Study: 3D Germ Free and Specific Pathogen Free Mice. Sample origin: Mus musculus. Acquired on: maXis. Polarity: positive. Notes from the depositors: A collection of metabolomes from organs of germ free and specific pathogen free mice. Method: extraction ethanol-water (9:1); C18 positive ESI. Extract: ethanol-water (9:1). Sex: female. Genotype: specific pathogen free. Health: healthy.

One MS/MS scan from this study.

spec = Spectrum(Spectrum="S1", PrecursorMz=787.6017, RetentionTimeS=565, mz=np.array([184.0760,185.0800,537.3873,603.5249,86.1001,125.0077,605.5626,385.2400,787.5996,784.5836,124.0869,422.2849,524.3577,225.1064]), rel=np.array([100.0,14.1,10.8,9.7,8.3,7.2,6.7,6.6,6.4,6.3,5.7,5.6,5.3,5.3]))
Ion formula probably C44H85NO8P+. The selected precursor is its M+1 isotope peak. (p = 0.88)
